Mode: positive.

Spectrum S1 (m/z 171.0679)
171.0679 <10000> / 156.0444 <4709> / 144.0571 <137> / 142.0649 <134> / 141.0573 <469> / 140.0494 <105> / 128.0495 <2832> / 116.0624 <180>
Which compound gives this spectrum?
Likely calcium adduct ion: CaC5H13N3O+. Estimated probability 0.68. Retention 2.2 min.

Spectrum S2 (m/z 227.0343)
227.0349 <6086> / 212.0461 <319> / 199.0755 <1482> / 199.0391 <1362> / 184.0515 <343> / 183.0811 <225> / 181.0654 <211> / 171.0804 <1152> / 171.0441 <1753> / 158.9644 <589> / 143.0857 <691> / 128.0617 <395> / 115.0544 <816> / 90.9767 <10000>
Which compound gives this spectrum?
Precursor loses CO to 199.0391. No confident formula. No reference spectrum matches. Retention 10.1 min.

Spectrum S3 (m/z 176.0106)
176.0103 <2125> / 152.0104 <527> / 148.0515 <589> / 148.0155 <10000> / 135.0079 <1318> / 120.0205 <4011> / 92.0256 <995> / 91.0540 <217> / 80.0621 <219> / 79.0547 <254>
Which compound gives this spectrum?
Precursor loses CO to 148.0155. Tentative formulas, best first: C5H7NO4P+ (78% of fragment height). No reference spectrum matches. Retention 11.4 min.

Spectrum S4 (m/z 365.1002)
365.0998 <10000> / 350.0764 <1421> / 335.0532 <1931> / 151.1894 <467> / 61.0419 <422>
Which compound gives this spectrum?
Likely formula C19H18O6 ([M+Na]+, ion C19H18NaO6+). Estimated probability 0.83. Retention 7.6 min.
Candidates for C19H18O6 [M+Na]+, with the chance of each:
Scutellarein tetramethyl ether, COc1ccc(-c2cc(=O)c3c(OC)c(OC)c(OC)cc3o2)cc1 34%
6-Demethoxytangeretin, COc1ccc(-c2cc(=O)c3c(OC)cc(OC)c(OC)c3o2)cc1 6%
3,6,8-trimethoxy-2-(4-methoxyphenyl)chromen-4-one, COc1ccc(-c2oc3c(OC)cc(OC)cc3c(=O)c2OC)cc1 4%
other 56%
Fragment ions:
365.0998: precursor
350.0764: C18H15NaO6+•
335.0532: C17H12NaO6+

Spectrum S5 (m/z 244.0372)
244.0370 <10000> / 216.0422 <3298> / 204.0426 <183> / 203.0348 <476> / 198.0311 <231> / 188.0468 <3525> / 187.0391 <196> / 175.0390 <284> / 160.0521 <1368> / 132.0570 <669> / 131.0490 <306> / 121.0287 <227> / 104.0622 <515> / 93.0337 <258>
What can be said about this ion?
Likely calcium adduct ion: CaC8H11N3O2Na+. Estimated probability 0.51. Retention 7.9 min.

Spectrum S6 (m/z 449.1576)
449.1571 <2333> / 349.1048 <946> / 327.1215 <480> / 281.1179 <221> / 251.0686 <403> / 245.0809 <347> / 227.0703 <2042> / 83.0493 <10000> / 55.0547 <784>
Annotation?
Tentatively Calipteryxin, CC=C(C)C(=O)OC1C(OC(=O)C=C(C)C)c2c(ccc3ccc(=O)oc23)OC1(C)C or a related isomer (C24H26O7, [M+Na]+). Likely class: Coumarins and derivatives. Estimated probability 0.52. Retention 13.4 min.
Candidates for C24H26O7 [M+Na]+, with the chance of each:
CC=C(C)C(=O)OC1c2c(ccc3ccc(=O)oc23)OC(C)(C)C1OC(=O)C(C)=CC 17%
CC(C)=CC(=O)OC1c2c(ccc3ccc(=O)oc23)OC(C)(C)C1OC(=O)C=C(C)C 13%
Calipteryxin, CC=C(C)C(=O)OC1C(OC(=O)C=C(C)C)c2c(ccc3ccc(=O)oc23)OC1(C)C 10%
Decursidin, CC(C)=CC(=O)OC1c2cc3ccc(=O)oc3cc2OC(C)(C)C1OC(=O)C=C(C)C 4%
CCC=CC(=O)OC1c2c(ccc3ccc(=O)oc23)OC(C)(C)C1OC(=O)C=CCC 4%
other 52%
Fragment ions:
449.1571: precursor
349.1048: C19H18NaO5+
327.1215: C19H19O5+
251.0686: C14H12NaO3+
227.0703: C14H11O3+
83.0493: C5H7O+
55.0547: C4H7+

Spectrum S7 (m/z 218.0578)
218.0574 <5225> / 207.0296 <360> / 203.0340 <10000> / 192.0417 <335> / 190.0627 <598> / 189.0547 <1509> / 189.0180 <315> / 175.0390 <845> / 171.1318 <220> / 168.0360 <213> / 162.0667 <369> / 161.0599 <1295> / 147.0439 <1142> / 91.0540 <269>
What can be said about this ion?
Likely calcium adduct ion: CaC6H14N2O4+. Estimated probability 0.86. Retention 10.5 min.

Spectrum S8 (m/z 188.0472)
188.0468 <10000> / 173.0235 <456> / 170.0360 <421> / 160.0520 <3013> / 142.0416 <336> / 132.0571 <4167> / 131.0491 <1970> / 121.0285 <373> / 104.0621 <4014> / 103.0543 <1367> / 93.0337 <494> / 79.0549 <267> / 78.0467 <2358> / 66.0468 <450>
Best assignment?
Precursor loses H2O to 170.0360, CO to 160.0520. By mass alone: 93.0337 C6H5O+. Tentative formulas, best first: C7H11NO3P+ (97% of fragment height); C8H11ClNO2+ (90% of fragment height). Top candidate: [M+H]+ of C7H10NO3P. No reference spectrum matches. Retention 8.0 min.

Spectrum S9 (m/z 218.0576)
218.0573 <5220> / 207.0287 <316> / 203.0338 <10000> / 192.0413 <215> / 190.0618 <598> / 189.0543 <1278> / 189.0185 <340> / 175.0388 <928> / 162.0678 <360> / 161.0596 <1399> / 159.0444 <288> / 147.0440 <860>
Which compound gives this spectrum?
Likely calcium adduct ion: CaC6H14N2O4+. Estimated probability 0.86. Retention 11.3 min.

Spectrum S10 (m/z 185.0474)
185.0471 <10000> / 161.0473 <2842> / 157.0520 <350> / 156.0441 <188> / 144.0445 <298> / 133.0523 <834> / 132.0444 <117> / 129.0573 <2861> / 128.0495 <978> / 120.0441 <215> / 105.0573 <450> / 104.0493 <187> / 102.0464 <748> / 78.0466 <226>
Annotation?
Precursor loses CO to 157.0520. By mass alone: 128.0495 C9H6N+, 104.0493 C7H6N+. Tentative formulas, best first: C7H10N2O2P+ (94% of fragment height). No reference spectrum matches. Retention 5.9 min.

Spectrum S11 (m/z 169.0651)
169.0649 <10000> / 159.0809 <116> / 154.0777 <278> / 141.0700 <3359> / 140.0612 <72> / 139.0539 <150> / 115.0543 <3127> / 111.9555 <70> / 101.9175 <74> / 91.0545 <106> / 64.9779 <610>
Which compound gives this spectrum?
Ion formula probably C12H9O+. Estimated probability 0.84. Retention 10.1 min.
Fragment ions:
169.0649: precursor
141.0700: C11H9+
139.0539: C11H7+
115.0543: C9H7+

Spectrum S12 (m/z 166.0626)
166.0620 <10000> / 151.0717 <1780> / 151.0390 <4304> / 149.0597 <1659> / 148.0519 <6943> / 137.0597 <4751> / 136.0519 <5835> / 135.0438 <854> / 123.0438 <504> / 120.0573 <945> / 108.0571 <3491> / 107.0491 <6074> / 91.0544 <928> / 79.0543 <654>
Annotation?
Precursor loses H2O to 148.0519, CH2O to 136.0519, CH2O2 to 120.0573. Tentative formulas, best first: C5H13NO3P+ (85% of fragment height). Top candidate: [M+H]+ of C5H12NO3P. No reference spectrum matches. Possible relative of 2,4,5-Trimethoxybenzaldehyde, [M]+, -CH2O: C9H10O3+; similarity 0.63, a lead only. Retention 2.3 min.

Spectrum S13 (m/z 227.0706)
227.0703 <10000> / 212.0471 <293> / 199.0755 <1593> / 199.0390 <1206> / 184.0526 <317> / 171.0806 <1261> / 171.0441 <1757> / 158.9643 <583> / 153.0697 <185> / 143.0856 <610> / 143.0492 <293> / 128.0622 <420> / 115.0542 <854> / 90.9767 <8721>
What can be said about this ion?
Composition C14H11O3+; not identified further. Retention 10.1 min.

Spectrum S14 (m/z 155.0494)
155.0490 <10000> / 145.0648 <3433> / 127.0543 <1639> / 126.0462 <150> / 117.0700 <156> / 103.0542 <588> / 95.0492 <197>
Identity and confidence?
Ion formula probably C11H7O+. Retention 7.1 min.

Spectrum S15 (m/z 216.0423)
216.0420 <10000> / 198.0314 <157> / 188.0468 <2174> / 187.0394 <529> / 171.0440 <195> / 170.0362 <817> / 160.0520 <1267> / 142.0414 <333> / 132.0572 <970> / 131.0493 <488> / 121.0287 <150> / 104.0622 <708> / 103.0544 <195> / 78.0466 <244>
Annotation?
Ion formula probably C9H11ClNO3+. This spectrum alone may not be enough to confirm it. Estimated probability 0.79. Retention 8.0 min.
Candidates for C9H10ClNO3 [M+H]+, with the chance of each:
N-(4-chloro-2,5-dimethoxyphenyl)formamide, COc1cc(NC=O)c(OC)cc1Cl 24%
other 76%
Fragment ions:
216.0420: precursor
198.0314: C9H9ClNO2+
188.0468: C8H11ClNO2+
187.0394: C8H10ClNO2+•
170.0362: C8H9ClNO+
160.0520: C7H11ClNO+
142.0414: C7H9ClN+
132.0572: C6H11ClN+
131.0493: C9H7O+
121.0287: C7H5O2+
104.0622: C8H8+•
103.0544: C8H7+
78.0466: C6H6+•

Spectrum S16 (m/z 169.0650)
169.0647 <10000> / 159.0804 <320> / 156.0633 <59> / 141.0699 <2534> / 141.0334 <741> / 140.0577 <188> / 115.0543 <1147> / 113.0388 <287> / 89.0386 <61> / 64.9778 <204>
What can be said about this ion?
Ion formula probably C12H9O+. Estimated probability 0.84. Retention 7.2 min.
Fragment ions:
169.0647: precursor
141.0699: C11H9+
115.0543: C9H7+
113.0388: C9H5+

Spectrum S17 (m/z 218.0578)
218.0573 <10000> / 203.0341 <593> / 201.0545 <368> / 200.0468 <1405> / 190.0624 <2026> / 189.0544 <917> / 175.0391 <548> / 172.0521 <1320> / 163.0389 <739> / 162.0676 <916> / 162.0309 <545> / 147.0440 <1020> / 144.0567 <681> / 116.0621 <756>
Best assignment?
Likely calcium adduct ion: CaC6H14N2O4+. Estimated probability 0.66. Retention 11.7 min.

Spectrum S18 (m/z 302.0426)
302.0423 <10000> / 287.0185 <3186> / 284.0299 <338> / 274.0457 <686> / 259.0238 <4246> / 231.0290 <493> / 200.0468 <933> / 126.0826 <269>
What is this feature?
Tentative formulas, best first: C11H13NO7P+ (74% of fragment height); C16H9NNaO4+ (74% of fragment height). Top candidate: [M+H]+ of C11H12NO7P. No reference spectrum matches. Retention 10.0 min.

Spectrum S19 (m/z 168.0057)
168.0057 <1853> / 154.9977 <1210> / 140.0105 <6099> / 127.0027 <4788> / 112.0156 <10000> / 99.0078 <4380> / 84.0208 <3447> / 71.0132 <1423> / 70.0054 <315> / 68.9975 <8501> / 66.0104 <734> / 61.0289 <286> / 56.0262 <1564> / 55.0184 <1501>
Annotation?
Precursor loses CO to 140.0105. Tentative formulas, best first: C3H7NO5P+ (93% of fragment height). Top candidate: [M+H]+ of C3H6NO5P. If C3H7NO5P+: fragments: 140.0105 C2H7NO4P+, 112.0156 CH7NO3P+, 71.0132 C3H3O2+, 68.9975 C3HO2+, 55.0184 C3H3O+. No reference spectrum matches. Retention 4.9 min.

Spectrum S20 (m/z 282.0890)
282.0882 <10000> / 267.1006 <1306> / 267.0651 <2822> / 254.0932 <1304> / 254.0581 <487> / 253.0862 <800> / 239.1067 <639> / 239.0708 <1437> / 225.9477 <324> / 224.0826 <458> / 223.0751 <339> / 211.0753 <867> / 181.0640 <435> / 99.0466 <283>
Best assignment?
Ion formula probably C18H13NNaO+. This ion alone may not settle the call. Estimated probability 0.77. Retention 7.7 min.
Fragment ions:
282.0882: precursor
267.0651: C17H10NNaO+•
254.0932: C17H13NNa+
254.0581: C16H9NNaO+
253.0862: C17H12NNa+•
239.0708: C16H10NNa+•
181.0640: C13H9O+

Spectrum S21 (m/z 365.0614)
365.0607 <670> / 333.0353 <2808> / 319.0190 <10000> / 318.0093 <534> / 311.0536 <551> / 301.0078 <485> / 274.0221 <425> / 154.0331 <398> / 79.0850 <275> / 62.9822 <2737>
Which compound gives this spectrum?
Precursor loses CH4O to 333.0353, C2H6O to 319.0190. No confident formula. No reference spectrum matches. Retention 7.1 min.

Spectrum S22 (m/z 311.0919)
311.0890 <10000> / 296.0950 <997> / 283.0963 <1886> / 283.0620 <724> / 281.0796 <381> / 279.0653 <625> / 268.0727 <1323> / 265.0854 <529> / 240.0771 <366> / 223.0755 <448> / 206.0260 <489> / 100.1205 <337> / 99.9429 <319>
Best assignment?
Precursor loses CO to 283.0963, CH4O to 279.0653, CH2O2 to 265.0854. No confident formula. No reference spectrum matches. Retention 3.1 min.

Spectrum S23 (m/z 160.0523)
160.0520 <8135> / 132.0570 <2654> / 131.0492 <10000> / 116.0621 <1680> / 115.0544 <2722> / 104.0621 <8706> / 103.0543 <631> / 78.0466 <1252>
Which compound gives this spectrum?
Precursor loses CO to 132.0570, CO2 to 116.0621. By mass alone: 115.0544 C9H7+, 103.0543 C8H7+. No confident formula. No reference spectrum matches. Retention 5.1 min.

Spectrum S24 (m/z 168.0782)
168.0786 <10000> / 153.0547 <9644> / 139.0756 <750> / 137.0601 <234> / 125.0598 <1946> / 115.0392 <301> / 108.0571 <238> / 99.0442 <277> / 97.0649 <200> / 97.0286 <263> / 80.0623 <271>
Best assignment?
By mass alone: 153.0547 C8H9O3+, 139.0756 C8H11O2+, 125.0598 C7H9O2+. Tentative formulas, best first: C5H15NO3P+ (81% of fragment height). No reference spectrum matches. Retention 10.5 min.

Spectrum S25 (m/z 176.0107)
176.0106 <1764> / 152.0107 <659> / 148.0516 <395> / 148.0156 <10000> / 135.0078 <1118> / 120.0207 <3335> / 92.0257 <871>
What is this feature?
Precursor loses CO to 148.0156. Tentative formulas, best first: C5H7NO4P+ (76% of fragment height). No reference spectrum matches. Retention 10.5 min.

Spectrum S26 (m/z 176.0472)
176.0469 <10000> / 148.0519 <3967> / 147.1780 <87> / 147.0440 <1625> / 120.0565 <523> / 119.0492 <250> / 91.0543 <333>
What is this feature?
Precursor loses CO to 148.0519. Tentative formulas, best first: C6H11NO3P+ (81% of fragment height); C7H11ClNO2+ (81% of fragment height). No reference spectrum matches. Retention 10.1 min.

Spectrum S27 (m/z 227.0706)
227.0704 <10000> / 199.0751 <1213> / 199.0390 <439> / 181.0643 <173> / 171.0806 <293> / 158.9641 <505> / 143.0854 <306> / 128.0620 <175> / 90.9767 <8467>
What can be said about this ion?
Composition C14H11O3+; not identified further. Retention 13.4 min.

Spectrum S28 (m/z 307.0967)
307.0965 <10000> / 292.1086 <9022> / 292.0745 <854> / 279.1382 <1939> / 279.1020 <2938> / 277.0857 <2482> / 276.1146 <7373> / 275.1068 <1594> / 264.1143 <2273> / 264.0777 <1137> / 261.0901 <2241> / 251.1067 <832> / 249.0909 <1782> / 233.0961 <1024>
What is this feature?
Ion formula probably C19H15O4+. Retention 7.7 min.

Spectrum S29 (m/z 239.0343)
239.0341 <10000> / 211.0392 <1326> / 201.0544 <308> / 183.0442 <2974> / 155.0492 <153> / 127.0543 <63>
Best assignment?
Ion formula probably C14H7O4+. Estimated probability 0.73. Retention 10.1 min.
Candidates, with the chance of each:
phenanthrene-1,2,3,4-tetrone, O=c1c(=O)c(=O)c2c(ccc3ccccc32)c1=O as [M+H]+ 5%
5-[4-(6-oxopyran-3-yl)buta-1,3-diynyl]pyran-2-one, O=c1ccc(C#CC#Cc2ccc(=O)oc2)co1 as [M+H]+ 5%
Anthragallol, O=C1c2ccccc2C(=O)c2c1cc(O)c(O)c2O as [M+H-H2O]+ 4%
other 86%
Fragment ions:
239.0341: precursor
211.0392: C13H7O3+
183.0442: C12H7O2+
155.0492: C11H7O+

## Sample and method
Acquired on: Q Exactive
Sample: material: NIH natural products library pooled plates 8, 10, 18, 20, 28; method: ddMS2 collision energy 60 eV with in-source fragmentation; run type: standard
Data set: IIN - Benchmarking dataset - NIH Natural Products - Dilutions and in-source fragmentation experiments
MassIVE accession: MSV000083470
